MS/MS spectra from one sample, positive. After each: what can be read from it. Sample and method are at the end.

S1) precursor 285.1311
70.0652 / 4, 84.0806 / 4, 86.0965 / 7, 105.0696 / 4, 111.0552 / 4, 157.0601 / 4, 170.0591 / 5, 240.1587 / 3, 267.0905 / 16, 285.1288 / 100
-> Low-mass fragments fit 111.0552 C5H7N2O+, 105.0696 C8H9+, 86.0965 C5H12N+, 84.0806 C5H10N+, 70.0652 C4H8N+. Possible markers: 86.0965 (leucine or isoleucine immonium), 84.0806 (lysine or pipecolate immonium), 70.0652 (proline immonium). It comes off at 2.5 min.

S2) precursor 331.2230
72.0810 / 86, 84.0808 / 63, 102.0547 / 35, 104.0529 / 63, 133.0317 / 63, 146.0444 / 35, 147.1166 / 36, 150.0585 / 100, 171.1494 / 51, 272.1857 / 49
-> Low-mass fragments fit 171.1494 C9H19N2O+, 147.1166 C11H15+, 102.0547 C4H8NO2+, 84.0808 C5H10N+, 72.0810 C4H10N+. Possible markers: 84.0808 (lysine or pipecolate immonium). It comes off at 2.5 min.

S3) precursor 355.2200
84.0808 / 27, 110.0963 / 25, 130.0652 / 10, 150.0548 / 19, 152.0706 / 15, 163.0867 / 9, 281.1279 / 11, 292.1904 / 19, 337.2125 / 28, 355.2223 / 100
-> Best ion formula, uncertain: C18H31N2O5+. It comes off at 2.5 min.
Assigned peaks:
- 84.0808 C5H10N+
- 110.0963 C7H12N+
- 130.0652 C9H8N+
- 150.0548 C8H8NO2+
- 152.0706 C8H10NO2+
- 163.0867 C9H11N2O+ (loss of C9H20O4)
- 292.1904 C17H26NO3+ (loss of CH5NO2)
- 337.2125 C18H29N2O4+ (loss of H2O)
- 355.2223 C18H31N2O5+ precursor

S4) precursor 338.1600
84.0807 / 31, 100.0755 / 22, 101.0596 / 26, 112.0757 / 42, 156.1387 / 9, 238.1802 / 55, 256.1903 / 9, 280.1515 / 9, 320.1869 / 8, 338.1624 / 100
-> Formula candidates: C17H24NO6+ (73% of fragment height). Top candidate: [M+H]+ of C17H23NO6. Assuming C17H24NO6+: assigned ions: 238.1802 C14H24NO2+, 156.1387 C9H18NO+, 112.0757 C6H10NO+, 101.0596 C5H9O2+, 100.0755 C5H10NO+, 84.0807 C5H10N+. It comes off at 2.6 min.

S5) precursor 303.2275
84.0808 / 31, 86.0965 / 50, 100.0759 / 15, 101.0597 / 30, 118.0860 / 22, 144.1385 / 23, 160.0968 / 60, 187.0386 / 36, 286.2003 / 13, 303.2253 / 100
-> Neutral losses: NH3 to 286.2003. Low-mass fragments fit 160.0968 C7H14NO3+, 144.1385 C8H18NO+, 118.0860 C5H12NO2+, 101.0597 C5H9O2+, 100.0759 C5H10NO+, 86.0965 C5H12N+, 84.0808 C5H10N+. Possible markers: 86.0965 (leucine or isoleucine immonium), 84.0808 (lysine or pipecolate immonium). It comes off at 2.6 min.

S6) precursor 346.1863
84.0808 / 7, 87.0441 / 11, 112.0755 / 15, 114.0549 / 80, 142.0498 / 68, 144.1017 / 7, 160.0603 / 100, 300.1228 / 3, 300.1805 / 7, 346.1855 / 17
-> Low-mass fragments fit 144.1017 C7H14NO2+, 142.0498 C6H8NO3+, 114.0549 C5H8NO2+, 112.0755 C6H10NO+, 87.0441 C4H7O2+, 84.0808 C5H10N+. It comes off at 2.6 min.

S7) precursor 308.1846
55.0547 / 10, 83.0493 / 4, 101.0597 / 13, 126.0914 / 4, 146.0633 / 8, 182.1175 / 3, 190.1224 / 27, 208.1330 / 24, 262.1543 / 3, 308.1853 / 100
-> Best ion formula, uncertain: C17H26NO4+. It comes off at 2.6 min.
Assigned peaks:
- 55.0547 C4H7+
- 83.0493 C5H7O+
- 101.0597 C5H9O2+
- 126.0914 C7H12NO+ (loss of C10H14O3)
- 182.1175 C10H16NO2+ (loss of C7H10O2)
- 190.1224 C12H16NO+ (loss of C5H10O3)
- 208.1330 C12H18NO2+ (loss of C5H8O2)
- 308.1853 C17H26NO4+ precursor

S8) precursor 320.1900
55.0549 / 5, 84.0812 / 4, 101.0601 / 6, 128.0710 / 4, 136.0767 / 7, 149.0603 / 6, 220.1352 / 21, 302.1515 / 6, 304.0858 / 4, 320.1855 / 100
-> Low-mass fragments fit 128.0710 C6H10NO2+, 101.0601 C5H9O2+, 84.0812 C5H10N+, 55.0549 C4H7+. Possible markers: 84.0812 (lysine or pipecolate immonium). It comes off at 2.6 min.

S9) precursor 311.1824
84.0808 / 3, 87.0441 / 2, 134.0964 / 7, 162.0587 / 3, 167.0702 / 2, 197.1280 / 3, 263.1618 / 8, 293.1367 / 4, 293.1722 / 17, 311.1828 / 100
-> Neutral losses: H2O to 293.1722. Low-mass fragments fit 134.0964 C9H12N+, 87.0441 C4H7O2+, 84.0808 C5H10N+. Possible markers: 84.0808 (lysine or pipecolate immonium). It comes off at 2.6 min.

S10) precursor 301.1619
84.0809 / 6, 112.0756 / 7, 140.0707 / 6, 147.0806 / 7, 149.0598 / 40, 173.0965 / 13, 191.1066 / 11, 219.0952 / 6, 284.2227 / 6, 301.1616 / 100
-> Low-mass fragments fit 140.0707 C7H10NO2+, 112.0756 C6H10NO+, 84.0809 C5H10N+. Possible markers: 84.0809 (lysine or pipecolate immonium). It comes off at 2.6 min.

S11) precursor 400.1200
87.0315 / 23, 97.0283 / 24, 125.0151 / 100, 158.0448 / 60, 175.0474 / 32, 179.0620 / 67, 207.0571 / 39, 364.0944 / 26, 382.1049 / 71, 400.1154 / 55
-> Low-mass fragments fit 158.0448 C6H8NO4+, 97.0283 C5H5O2+. It comes off at 2.6 min.

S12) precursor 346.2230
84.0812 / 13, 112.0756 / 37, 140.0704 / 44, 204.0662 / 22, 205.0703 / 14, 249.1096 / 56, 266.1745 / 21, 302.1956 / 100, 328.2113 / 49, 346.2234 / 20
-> Best ion formula, uncertain: C17H32NO6+. A better scan would help confirm this. It comes off at 2.6 min.
Assigned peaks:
- 84.0812 C5H10N+
- 112.0756 C6H10NO+
- 140.0704 C7H10NO2+
- 205.0703 C8H13O6+ (loss of C9H19N)
- 266.1745 C15H24NO3+ (loss of C2H8O3)
- 302.1956 C15H28NO5+ (loss of C2H4O)
- 328.2113 C17H30NO5+ (loss of H2O)
- 346.2234 C17H32NO6+ precursor

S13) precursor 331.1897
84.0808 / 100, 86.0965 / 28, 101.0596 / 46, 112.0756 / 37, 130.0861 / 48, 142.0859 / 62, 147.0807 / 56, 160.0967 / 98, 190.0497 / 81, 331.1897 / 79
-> Low-mass fragments fit 130.0861 C6H12NO2+, 112.0756 C6H10NO+, 101.0596 C5H9O2+, 86.0965 C5H12N+, 84.0808 C5H10N+. Possible markers: 86.0965 (leucine or isoleucine immonium), 84.0808 (lysine or pipecolate immonium). It comes off at 2.6 min.

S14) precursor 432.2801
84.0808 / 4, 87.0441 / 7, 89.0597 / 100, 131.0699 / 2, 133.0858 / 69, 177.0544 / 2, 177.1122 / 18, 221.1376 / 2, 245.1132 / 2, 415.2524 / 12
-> Likely Nonaethylene glycol, OCCOCCOCCOCCOCCOCCOCCOCCOCCO (C18H38O10, [M+NH4]+). It comes off at 2.6 min.
Assigned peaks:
- 87.0441 C4H7O2+
- 89.0597 C4H9O2+ (piece *CCOCCO)
- 133.0858 C6H13O3+ (piece *CCOCCOCCO)
- 177.1122 C8H17O4+ (piece *CCOCCOCCOCCO)
- 415.2524 C18H39O10+ (loss of NH3)
Candidates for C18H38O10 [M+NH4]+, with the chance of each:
- Nonaethylene glycol, OCCOCCOCCOCCOCCOCCOCCOCCOCCO 0.88
- other 0.12

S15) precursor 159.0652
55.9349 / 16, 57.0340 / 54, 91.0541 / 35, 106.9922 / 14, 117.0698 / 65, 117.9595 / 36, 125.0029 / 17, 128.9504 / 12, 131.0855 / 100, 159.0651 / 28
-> Low-mass fragments fit 91.0541 C7H7+, 57.0340 C3H5O+. Possible markers: 91.0541 (benzyl or tropylium). It comes off at 2.6 min.

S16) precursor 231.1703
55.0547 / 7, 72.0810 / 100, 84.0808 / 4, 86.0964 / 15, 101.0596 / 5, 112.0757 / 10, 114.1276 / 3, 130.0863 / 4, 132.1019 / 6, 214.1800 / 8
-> Ion C11H23N2O3+, likely [M+H]+ of C11H22N2O3; structure open. It comes off at 2.7 min.
Assigned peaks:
- 55.0547 C4H7+ (loss of C7H16N2O3)
- 72.0810 C4H10N+ (loss of C7H13NO3)
- 84.0808 C5H10N+ (loss of C6H13NO3)
- 86.0964 C5H12N+ (loss of C6H11NO3)
- 101.0596 C5H9O2+ (loss of C6H14N2O)
- 112.0757 C6H10NO+ (loss of C5H13NO2)
- 132.1019 C6H14NO2+ (loss of C5H9NO)
Candidates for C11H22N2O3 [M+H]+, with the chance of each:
- Valylleucine, CC(C)CC(NC(=O)C(N)C(C)C)C(=O)O 0.12
- ValylIsoleucine, CCC(C)C(NC(=O)C(N)C(C)C)C(=O)O 0.07
- other 0.81

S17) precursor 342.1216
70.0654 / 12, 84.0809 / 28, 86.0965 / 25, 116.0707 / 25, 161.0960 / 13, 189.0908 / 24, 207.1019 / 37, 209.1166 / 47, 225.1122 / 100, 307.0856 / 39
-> Best ion formula, uncertain: C12H24NO8S+. Some main peaks are unassigned, so the spectrum may be mixed. It comes off at 2.7 min.

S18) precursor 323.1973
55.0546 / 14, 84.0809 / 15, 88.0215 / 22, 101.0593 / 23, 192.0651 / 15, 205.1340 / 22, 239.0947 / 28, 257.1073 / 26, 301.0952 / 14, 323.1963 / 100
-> Low-mass fragments fit 84.0809 C5H10N+, 55.0546 C4H7+. Possible markers: 84.0809 (lysine or pipecolate immonium). It comes off at 2.7 min.

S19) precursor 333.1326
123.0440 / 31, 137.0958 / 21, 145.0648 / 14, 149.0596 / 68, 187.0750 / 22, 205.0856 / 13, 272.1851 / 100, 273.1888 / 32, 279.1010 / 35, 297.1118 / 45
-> Best ion formula, uncertain: C18H21O6+. It comes off at 2.7 min.
Assigned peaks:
- 123.0440 C7H7O2+
- 137.0958 C9H13O+ (loss of C9H8O5)
- 145.0648 C10H9O+ (loss of C8H12O5)
- 149.0596 C9H9O2+ (loss of C9H12O4)
- 187.0750 C12H11O2+ (loss of C6H10O4)
- 205.0856 C12H13O3+ (loss of C6H8O3)
- 279.1010 C18H15O3+ (loss of 3 H2O)
- 297.1118 C18H17O4+ (loss of 2 H2O)

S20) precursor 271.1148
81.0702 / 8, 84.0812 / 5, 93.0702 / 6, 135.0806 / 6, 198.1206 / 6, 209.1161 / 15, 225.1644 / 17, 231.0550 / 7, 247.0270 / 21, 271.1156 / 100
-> Low-mass fragments fit 135.0806 C9H11O+, 93.0702 C7H9+, 81.0702 C6H9+. It comes off at 2.7 min.

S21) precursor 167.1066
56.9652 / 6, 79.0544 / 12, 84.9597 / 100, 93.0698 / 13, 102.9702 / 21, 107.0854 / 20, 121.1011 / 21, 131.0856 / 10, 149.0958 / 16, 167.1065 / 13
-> Ion C10H15O2+, likely [M+H]+ of C10H14O2; structure open. Some main peaks are unassigned, so the spectrum may be mixed. It comes off at 2.7 min.

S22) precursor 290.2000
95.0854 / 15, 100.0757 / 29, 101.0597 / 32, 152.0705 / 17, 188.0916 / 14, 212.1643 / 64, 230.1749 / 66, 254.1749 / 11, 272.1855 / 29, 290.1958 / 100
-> Low-mass fragments fit 100.0757 C5H10NO+, 95.0854 C7H11+. It comes off at 2.7 min.

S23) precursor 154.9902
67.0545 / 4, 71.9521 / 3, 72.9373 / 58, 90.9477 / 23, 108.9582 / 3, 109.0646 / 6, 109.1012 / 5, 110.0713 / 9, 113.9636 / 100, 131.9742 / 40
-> Likely inorganic or metal-containing ion. It comes off at 2.7 min.

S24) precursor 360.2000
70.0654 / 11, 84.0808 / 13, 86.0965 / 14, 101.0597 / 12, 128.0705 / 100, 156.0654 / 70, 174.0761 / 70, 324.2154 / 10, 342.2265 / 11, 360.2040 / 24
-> Ion C17H30NO7+, likely [M+H]+ of C17H29NO7; structure open. Class: Carboxylic acids and derivatives. It comes off at 2.7 min.
Assigned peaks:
- 70.0654 C4H8N+
- 84.0808 C5H10N+
- 86.0965 C5H12N+
- 101.0597 C5H9O2+
- 128.0705 C6H10NO2+
- 156.0654 C7H10NO3+
- 174.0761 C7H12NO4+ (loss of C10H18O3)
- 360.2040 C17H30NO7+ precursor

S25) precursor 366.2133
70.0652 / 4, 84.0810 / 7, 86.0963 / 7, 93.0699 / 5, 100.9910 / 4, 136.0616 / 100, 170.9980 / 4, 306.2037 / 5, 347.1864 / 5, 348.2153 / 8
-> Formula candidates: C17H28N5O4+ (68% of fragment height). Low-mass fragments fit 136.0616 C5H6N5+, 93.0699 C7H9+, 86.0963 C5H12N+, 84.0810 C5H10N+. Possible markers: 136.0616 (protonated adenine). It comes off at 2.7 min.

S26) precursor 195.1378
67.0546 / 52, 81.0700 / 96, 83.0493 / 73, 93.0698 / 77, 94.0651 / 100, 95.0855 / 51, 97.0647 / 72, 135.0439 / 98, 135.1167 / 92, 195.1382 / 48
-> The ion is C12H19O2+. It comes off at 2.8 min.
Assigned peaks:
- 67.0546 C5H7+ (loss of C7H12O2)
- 81.0700 C6H9+ (loss of C6H10O2)
- 83.0493 C5H7O+ (loss of C7H12O)
- 93.0698 C7H9+ (loss of C5H10O2)
- 95.0855 C7H11+ (loss of C5H8O2)
- 97.0647 C6H9O+ (loss of C6H10O)
- 135.1167 C10H15+ (loss of C2H4O2)
- 195.1382 C12H19O2+ precursor

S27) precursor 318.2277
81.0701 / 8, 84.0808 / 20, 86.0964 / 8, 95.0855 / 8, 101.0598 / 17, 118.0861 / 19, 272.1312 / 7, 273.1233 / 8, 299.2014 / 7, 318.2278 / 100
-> Ion C16H32NO5+, likely [M+H]+ of C16H31NO5; structure open. A better scan would help confirm this. It comes off at 2.8 min.
Assigned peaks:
- 81.0701 C6H9+
- 84.0808 C5H10N+
- 86.0964 C5H12N+
- 95.0855 C7H11+
- 101.0598 C5H9O2+
- 118.0861 C5H12NO2+
- 318.2278 C16H32NO5+ precursor

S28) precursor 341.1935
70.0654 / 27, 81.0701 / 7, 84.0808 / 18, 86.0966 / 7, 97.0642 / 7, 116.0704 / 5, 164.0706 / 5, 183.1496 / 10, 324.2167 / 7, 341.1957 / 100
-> Low-mass fragments fit 116.0704 C5H10NO2+, 86.0966 C5H12N+, 84.0808 C5H10N+, 81.0701 C6H9+, 70.0654 C4H8N+. Possible markers: 86.0966 (leucine or isoleucine immonium), 84.0808 (lysine or pipecolate immonium), 70.0654 (proline immonium). It comes off at 2.8 min.

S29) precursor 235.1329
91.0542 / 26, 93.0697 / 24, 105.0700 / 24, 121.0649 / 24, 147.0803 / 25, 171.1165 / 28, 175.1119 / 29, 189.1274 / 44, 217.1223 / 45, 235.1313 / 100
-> Neutral losses: H2O to 217.1223, CH2O2 to 189.1274, C2H4O2 to 175.1119, CH2O2 + H2O to 171.1165. Low-mass fragments fit 171.1165 C13H15+, 121.0649 C8H9O+, 105.0700 C8H9+, 93.0697 C7H9+, 91.0542 C7H7+. Possible markers: 91.0542 (benzyl or tropylium). It comes off at 2.8 min.

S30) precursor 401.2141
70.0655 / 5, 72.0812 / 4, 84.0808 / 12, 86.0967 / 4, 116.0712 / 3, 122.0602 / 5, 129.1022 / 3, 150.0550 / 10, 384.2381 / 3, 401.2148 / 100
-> Low-mass fragments fit 129.1022 C6H13N2O+, 122.0602 C7H8NO+, 116.0712 C5H10NO2+, 86.0967 C5H12N+, 84.0808 C5H10N+, 72.0812 C4H10N+, 70.0655 C4H8N+. Possible markers: 86.0967 (leucine or isoleucine immonium), 84.0808 (lysine or pipecolate immonium), 70.0655 (proline immonium). It comes off at 2.8 min.

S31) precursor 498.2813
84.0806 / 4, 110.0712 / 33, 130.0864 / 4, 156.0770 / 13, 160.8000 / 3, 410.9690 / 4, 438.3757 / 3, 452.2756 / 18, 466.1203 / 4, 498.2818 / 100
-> Best ion formula, uncertain: C24H40N3O8+. A better scan would help confirm this. It comes off at 2.8 min.
Assigned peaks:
- 84.0806 C5H10N+
- 110.0712 C5H8N3+
- 130.0864 C6H12NO2+
- 156.0770 C6H10N3O2+
- 452.2756 C23H38N3O6+ (loss of CH2O2)
- 498.2818 C24H40N3O8+ precursor

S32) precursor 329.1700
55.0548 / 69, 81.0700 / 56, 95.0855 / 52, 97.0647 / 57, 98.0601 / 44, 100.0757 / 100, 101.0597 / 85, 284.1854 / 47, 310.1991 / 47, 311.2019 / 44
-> Best ion formula, uncertain: C15H25N2O6+. It comes off at 2.8 min.
Assigned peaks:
- 55.0548 C4H7+
- 81.0700 C6H9+
- 95.0855 C7H11+
- 97.0647 C6H9O+
- 98.0601 C5H8NO+
- 100.0757 C5H10NO+
- 101.0597 C5H9O2+
Candidates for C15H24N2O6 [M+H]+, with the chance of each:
- COC1(C)C(C)(N2C=CCC(=O)NC2=O)OC(C)(CO)C1(C)O 0.10
- other 0.90

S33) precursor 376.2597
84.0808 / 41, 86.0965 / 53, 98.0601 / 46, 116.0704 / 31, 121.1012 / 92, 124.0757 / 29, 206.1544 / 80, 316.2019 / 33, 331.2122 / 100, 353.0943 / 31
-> Best ion formula, uncertain: C21H34N3O3+. This ion alone may not settle the call. It comes off at 2.8 min.
Assigned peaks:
- 84.0808 C5H10N+
- 86.0965 C5H12N+
- 98.0601 C5H8NO+
- 116.0704 C5H10NO2+
- 121.1012 C9H13+
- 124.0757 C7H10NO+
- 206.1544 C13H20NO+ (loss of C8H14N2O2)
- 316.2019 C18H26N3O2+ (loss of C3H8O)

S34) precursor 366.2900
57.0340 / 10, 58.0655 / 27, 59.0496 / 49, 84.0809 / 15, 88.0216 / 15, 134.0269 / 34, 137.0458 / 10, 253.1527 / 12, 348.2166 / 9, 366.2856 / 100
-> Low-mass fragments fit 137.0458 C5H5N4O+, 84.0809 C5H10N+, 59.0496 C3H7O+, 58.0655 C3H8N+, 57.0340 C3H5O+. Possible markers: 84.0809 (lysine or pipecolate immonium). It comes off at 2.8 min.

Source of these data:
Source: Mus musculus
Acquired on: Q Exactive
Preparation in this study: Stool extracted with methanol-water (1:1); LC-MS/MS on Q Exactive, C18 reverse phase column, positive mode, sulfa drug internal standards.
Run details: method: C18 reverse phase, positive mode, Q Exactive; treatment: BBS (control); time: surgery; material: stool; strain: C57BL/6N; latitude and longitude as deposited: 42.06 N, 87.67 W; sleep: ad libitum; extract: methanol-water (1:1)
Project: ONR Primary - Stool
Repository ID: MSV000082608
